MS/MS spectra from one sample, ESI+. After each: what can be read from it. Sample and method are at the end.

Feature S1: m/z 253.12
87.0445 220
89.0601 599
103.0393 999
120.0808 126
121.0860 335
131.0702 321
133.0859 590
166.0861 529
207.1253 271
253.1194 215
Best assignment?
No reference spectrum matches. No formula scored well. Fragments with one fitting formula: 133.0859 C6H13O3+, 131.0702 C6H11O3+, 121.0860 C5H13O3+, 120.0808 C8H10N+, 103.0393 C4H7O3+, 89.0601 C4H9O2+, 87.0445 C4H7O2+. Commonly read as 133.0859 (polyethylene glycol unit), 89.0601 (polyethylene glycol unit), though other structures fit. Retention time: 1.7 min.

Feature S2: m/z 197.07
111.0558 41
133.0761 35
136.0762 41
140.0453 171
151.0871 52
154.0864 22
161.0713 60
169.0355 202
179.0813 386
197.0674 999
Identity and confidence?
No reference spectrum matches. No formula scored well. Fragments with one fitting formula: 136.0762 C8H10NO+, 133.0761 C8H9N2+. Retention time: 1.6 min.

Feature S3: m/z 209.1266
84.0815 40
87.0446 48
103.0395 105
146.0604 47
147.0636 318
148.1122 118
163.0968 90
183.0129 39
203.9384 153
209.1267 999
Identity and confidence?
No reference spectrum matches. No formula scored well. Fragments with one fitting formula: 87.0446 C4H7O2+, 84.0815 C5H10N+. Retention time: 1.5 min.

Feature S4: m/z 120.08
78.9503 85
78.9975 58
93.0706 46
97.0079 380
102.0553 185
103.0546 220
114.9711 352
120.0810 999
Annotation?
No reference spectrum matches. No formula scored well. Fragments with one fitting formula: 103.0546 C8H7+, 93.0706 C7H9+. Retention time: 1.8 min.

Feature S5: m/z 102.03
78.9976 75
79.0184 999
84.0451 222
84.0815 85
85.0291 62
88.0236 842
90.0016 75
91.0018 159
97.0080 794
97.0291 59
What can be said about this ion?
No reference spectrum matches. No formula scored well. Fragments with one fitting formula: 85.0291 C4H5O2+. Retention time: 1.7 min.

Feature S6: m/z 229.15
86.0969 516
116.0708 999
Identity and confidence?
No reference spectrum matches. No formula scored well. Fragments with one fitting formula: 86.0969 C5H12N+. Commonly read as 86.0969 (leucine or isoleucine immonium), though other structures fit. Retention time: 1.5 min.

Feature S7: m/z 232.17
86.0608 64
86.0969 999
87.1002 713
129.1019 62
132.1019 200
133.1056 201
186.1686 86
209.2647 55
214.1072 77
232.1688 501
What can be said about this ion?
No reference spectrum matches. No formula scored well. Fragments with one fitting formula: 86.0969 C5H12N+, 86.0608 C4H8NO+. Commonly read as 86.0969 (leucine or isoleucine immonium), though other structures fit. Retention time: 1.7 min.

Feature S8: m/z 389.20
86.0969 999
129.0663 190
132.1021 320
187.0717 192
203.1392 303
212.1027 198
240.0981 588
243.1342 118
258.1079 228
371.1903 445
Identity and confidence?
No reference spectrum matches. No formula scored well. Fragments with one fitting formula: 132.1021 C6H14NO2+, 129.0663 C5H9N2O2+, 86.0969 C5H12N+. Commonly read as 86.0969 (leucine or isoleucine immonium), though other structures fit. Retention time: 1.6 min.

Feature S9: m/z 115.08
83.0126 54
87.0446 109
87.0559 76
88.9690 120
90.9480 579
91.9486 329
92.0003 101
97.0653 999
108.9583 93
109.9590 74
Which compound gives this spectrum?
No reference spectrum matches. No formula scored well. Retention time: 1.6 min.

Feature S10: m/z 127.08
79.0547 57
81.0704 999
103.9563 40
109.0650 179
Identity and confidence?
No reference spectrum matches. No formula scored well. Retention time: 1.6 min.

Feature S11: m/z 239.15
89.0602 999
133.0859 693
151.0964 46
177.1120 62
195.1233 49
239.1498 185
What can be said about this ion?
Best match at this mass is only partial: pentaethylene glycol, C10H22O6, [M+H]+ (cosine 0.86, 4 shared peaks). No formula scored well. Fragments with one fitting formula: 133.0859 C6H13O3+, 89.0602 C4H9O2+. Commonly read as 133.0859 (polyethylene glycol unit), 89.0602 (polyethylene glycol unit), though other structures fit. Retention time: 1.5 min.

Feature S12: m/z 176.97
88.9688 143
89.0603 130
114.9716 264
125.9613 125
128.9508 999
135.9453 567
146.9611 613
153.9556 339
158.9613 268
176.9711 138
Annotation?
Likely inorganic or metal-containing ion. Retention time: 1.6 min.

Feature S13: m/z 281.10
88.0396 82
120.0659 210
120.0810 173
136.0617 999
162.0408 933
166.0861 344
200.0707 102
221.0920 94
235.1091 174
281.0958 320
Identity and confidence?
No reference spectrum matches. No formula scored well. Fragments with one fitting formula: 136.0617 C5H6N5+, 120.0810 C8H10N+, 120.0659 C4H10NO3+, 88.0396 C3H6NO2+. Commonly read as 136.0617 (protonated adenine), 120.0810 (phenylalanine immonium), though other structures fit. Retention time: 1.8 min.

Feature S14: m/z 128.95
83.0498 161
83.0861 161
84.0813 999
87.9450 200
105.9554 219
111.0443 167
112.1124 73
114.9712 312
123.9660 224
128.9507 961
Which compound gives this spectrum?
Likely inorganic or metal-containing ion. A better scan would help confirm this. Retention time: 1.8 min.

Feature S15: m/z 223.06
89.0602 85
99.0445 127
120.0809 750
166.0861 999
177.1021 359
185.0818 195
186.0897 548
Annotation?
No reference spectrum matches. No formula scored well. Fragments with one fitting formula: 99.0445 C5H7O2+, 89.0602 C4H9O2+. Retention time: 1.7 min.

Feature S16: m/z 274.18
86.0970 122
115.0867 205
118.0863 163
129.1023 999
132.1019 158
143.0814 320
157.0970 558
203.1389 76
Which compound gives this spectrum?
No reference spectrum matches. No formula scored well. Fragments with one fitting formula: 118.0863 C5H12NO2+, 86.0970 C5H12N+. Retention time: 1.7 min.

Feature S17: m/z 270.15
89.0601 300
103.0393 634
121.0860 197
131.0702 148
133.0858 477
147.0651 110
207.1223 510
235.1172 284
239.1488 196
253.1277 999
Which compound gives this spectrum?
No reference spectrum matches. No formula scored well. Fragments with one fitting formula: 133.0858 C6H13O3+, 121.0860 C5H13O3+, 89.0601 C4H9O2+. Commonly read as 133.0858 (polyethylene glycol unit), 89.0601 (polyethylene glycol unit), though other structures fit. Retention time: 1.7 min.

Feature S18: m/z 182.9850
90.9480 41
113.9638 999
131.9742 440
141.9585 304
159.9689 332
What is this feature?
Likely inorganic or metal-containing ion. Retention time: 1.6 min.

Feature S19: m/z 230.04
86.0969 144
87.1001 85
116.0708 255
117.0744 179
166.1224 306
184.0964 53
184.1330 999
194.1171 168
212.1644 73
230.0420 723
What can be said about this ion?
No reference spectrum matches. No formula scored well. Retention time: 1.4 min.

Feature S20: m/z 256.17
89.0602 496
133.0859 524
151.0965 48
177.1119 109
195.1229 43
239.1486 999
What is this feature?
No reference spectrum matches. No formula scored well. Retention time: 1.5 min.

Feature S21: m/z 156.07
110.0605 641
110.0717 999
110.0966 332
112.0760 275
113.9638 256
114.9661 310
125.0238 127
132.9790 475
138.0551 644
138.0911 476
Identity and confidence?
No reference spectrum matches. No formula scored well. Fragments with one fitting formula: 110.0966 C7H12N+. Retention time: 1.5 min.

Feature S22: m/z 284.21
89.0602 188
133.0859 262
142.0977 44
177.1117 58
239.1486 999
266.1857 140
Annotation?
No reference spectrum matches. No formula scored well. Retention time: 1.5 min.

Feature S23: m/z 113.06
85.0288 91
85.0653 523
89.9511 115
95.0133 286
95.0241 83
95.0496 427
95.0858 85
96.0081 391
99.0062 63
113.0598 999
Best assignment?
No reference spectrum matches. No formula scored well. Fragments with one fitting formula: 95.0496 C6H7O+, 85.0653 C5H9O+, 85.0288 C4H5O2+. Retention time: 1.7 min.

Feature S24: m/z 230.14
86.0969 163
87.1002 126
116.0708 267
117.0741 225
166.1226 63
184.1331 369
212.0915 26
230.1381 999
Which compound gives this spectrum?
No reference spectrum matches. No formula scored well. Fragments with one fitting formula: 166.1226 C10H16NO+, 116.0708 C5H10NO2+, 86.0969 C5H12N+. Commonly read as 86.0969 (leucine or isoleucine immonium), though other structures fit. Retention time: 1.7 min.

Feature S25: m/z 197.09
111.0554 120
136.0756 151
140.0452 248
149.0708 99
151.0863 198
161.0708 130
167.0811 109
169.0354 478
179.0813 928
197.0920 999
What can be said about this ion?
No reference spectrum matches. No formula scored well. Fragments with one fitting formula: 140.0452 C5H6N3O2+, 136.0756 C8H10NO+. Commonly read as 136.0756 (tyrosine immonium), though other structures fit. Retention time: 1.6 min.

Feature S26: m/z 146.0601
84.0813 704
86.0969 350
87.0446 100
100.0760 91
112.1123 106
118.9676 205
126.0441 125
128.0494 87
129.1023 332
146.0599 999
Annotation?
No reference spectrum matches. No formula scored well. Fragments with one fitting formula: 128.0494 C9H6N+, 84.0813 C5H10N+. Commonly read as 84.0813 (lysine or pipecolate immonium), though other structures fit. Retention time: 1.5 min.

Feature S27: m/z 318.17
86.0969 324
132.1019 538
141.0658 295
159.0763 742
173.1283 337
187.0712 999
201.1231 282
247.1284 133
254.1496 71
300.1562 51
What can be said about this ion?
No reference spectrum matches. No formula scored well. Fragments with one fitting formula: 141.0658 C6H9N2O2+, 132.1019 C6H14NO2+, 86.0969 C5H12N+. Commonly read as 86.0969 (leucine or isoleucine immonium), though other structures fit. Retention time: 1.7 min.

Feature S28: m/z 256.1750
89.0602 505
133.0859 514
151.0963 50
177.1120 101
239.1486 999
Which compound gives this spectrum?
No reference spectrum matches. No formula scored well. Retention time: 1.6 min.

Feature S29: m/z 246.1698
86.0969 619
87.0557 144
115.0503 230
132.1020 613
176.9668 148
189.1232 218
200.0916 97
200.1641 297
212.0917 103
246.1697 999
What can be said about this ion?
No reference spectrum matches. No formula scored well. Fragments with one fitting formula: 132.1020 C6H14NO2+, 86.0969 C5H12N+. Commonly read as 86.0969 (leucine or isoleucine immonium), though other structures fit. Retention time: 1.5 min.

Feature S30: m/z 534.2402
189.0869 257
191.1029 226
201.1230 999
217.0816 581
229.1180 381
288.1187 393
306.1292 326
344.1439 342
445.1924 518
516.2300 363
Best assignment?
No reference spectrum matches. No formula scored well. Retention time: 1.5 min.

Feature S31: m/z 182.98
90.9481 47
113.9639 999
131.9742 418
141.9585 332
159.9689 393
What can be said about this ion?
Likely inorganic or metal-containing ion. Retention time: 1.8 min.

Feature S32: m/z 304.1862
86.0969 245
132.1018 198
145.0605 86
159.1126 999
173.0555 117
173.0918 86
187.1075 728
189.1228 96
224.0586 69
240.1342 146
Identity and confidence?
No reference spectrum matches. No formula scored well. Fragments with one fitting formula: 173.0918 C7H13N2O3+, 173.0555 C6H9N2O4+, 145.0605 C5H9N2O3+, 132.1018 C6H14NO2+, 86.0969 C5H12N+. Commonly read as 86.0969 (leucine or isoleucine immonium), though other structures fit. Retention time: 1.6 min.

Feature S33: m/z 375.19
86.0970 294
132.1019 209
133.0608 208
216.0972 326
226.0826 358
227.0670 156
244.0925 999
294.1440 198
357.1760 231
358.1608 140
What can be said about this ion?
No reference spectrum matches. No formula scored well. Fragments with one fitting formula: 132.1019 C6H14NO2+, 86.0970 C5H12N+. Commonly read as 86.0970 (leucine or isoleucine immonium), though other structures fit. Retention time: 1.6 min.

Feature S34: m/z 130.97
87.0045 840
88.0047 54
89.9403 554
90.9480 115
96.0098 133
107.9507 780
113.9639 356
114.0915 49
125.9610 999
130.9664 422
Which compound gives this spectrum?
Likely inorganic or metal-containing ion. Retention time: 1.6 min.

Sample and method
Source: Homo sapiens
Acquired on: Q Exactive
Method: Q Exactive
Material: feces
Data set: AMG SeedGrant
Keywords: fecal, American gut, uk gut
Accession: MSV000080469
